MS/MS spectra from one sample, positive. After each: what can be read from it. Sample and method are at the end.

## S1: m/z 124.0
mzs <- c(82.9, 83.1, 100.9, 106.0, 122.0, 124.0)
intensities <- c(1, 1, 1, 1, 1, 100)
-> Reads as inorganic or metal-containing ion. A better scan would help confirm this. (p = 0.54). Eluted at 607 s.

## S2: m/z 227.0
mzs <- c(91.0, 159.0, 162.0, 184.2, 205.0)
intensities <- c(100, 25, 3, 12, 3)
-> Reads as salt cluster ion (C3H3O6Na4+). A better scan would help confirm this. (p = 0.91). Eluted at 618 s.

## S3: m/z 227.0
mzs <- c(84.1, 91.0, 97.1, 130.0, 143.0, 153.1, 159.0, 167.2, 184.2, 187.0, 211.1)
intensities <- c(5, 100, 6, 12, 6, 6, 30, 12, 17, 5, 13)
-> Reads as inorganic or metal-containing ion. A better scan would help confirm this. (p = 0.60). Eluted at 619 s.

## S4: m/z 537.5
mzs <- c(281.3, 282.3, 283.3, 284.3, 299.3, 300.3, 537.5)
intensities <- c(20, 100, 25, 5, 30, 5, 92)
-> Tentatively N-[2-(hexadecanoylamino)ethyl]hexadecanamide, CCCCCCCCCCCCCCCC(=O)NCCNC(=O)CCCCCCCCCCCCCCC or a related isomer (C34H68N2O2, [M+H]+). A better scan would help confirm this. (p = 0.55). Eluted at 630 s.
Possible structures for C34H68N2O2 [M+H]+ (probability): N-[2-(hexadecanoylamino)ethyl]hexadecanamide, CCCCCCCCCCCCCCCC(=O)NCCNC(=O)CCCCCCCCCCCCCCC 55% | none of these 45%

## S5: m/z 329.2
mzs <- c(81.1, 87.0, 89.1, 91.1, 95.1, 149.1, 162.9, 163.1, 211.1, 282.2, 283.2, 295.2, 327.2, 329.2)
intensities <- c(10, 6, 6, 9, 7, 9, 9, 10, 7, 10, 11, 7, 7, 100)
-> Best ion formula, uncertain: C14H26NaO7+. The call may need more than this one scan. Eluted at 562 s.

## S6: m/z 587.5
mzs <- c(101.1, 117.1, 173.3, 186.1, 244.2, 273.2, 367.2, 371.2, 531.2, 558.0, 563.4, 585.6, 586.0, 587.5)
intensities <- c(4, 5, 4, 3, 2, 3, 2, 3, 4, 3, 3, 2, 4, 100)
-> Best ion formula, uncertain: C36H72N2NaO2+. Another ion of the same compound would help confirm this. Eluted at 545 s.

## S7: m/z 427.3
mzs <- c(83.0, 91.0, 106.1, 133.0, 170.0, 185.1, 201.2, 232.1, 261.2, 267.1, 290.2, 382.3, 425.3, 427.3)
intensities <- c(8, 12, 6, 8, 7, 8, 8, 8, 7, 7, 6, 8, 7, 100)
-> Best ion formula, uncertain: C22H44NaO6+. A better scan would help confirm this. Eluted at 577 s.

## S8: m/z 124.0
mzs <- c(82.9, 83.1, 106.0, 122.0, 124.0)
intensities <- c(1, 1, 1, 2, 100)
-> Reads as inorganic or metal-containing ion. A better scan would help confirm this. (p = 0.72). Eluted at 599 s.

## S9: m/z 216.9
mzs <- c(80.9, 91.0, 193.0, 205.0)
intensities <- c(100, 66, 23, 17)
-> Reads as salt cluster ion (C2H2O4ClNa4+). A better scan would help confirm this. (p = 0.94). Eluted at 601 s.

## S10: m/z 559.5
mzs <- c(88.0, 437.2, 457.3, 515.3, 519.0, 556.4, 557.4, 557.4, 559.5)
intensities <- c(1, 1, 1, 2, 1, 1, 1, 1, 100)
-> Best ion formula, uncertain: C34H68N2NaO2+. Another ion of the same compound would help confirm this. Eluted at 629 s.

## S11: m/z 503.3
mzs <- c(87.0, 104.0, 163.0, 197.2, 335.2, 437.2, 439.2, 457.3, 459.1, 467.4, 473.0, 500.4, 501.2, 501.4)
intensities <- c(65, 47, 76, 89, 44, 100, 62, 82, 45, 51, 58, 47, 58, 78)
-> Best ion formula, uncertain: C27H44NaO7+. A better scan would help confirm this. Eluted at 613 s.

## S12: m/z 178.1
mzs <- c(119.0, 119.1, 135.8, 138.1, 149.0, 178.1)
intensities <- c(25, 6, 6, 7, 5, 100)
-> Best ion formula, uncertain: C11H16NO+. A better scan would help confirm this. (p = 0.85). Eluted at 563 s.

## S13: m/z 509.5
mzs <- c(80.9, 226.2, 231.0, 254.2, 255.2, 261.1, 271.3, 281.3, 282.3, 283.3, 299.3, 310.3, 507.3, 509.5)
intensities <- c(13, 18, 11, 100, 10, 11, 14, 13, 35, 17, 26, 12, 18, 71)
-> Tentatively N-[2-(tetradecanoylamino)ethyl]hexadecanamide, CCCCCCCCCCCCCCCC(=O)NCCNC(=O)CCCCCCCCCCCCC or a related isomer (C32H64N2O2, [M+H]+). A better scan would help confirm this. (p = 0.58). Eluted at 585 s.
Possible structures for C32H64N2O2 [M+H]+ (probability): N-[2-(tetradecanoylamino)ethyl]hexadecanamide, CCCCCCCCCCCCCCCC(=O)NCCNC(=O)CCCCCCCCCCCCC 58% | none of these 42%

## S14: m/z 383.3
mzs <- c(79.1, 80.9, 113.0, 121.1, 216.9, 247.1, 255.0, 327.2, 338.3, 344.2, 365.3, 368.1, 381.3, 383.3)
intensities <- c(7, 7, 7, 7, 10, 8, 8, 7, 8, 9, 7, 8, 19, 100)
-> Best ion formula, uncertain: C22H39O5+. A better scan would help confirm this. Eluted at 605 s.

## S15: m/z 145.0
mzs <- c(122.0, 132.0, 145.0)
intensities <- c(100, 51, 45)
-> Best ion formula, uncertain: C2H7ClO3P+. A better scan would help confirm this. Eluted at 601 s.

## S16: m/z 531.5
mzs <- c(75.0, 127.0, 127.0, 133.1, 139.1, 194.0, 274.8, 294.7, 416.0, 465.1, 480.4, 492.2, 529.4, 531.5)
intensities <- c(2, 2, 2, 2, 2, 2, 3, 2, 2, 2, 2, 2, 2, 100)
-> Best ion formula, uncertain: C32H64N2NaO2+. Another ion of the same compound would help confirm this. Eluted at 583 s.

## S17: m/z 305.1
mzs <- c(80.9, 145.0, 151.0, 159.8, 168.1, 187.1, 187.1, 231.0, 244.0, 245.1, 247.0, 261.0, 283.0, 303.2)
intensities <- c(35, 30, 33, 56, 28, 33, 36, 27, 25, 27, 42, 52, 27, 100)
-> Best ion formula, uncertain: C16H22ClN4+. A better scan would help confirm this. Eluted at 617 s.

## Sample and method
Mass spectrometer: maXis
Study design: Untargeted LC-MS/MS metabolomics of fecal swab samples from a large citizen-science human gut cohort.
This injection: run type: blank
Project: AmericanGut3K dataset
Accession: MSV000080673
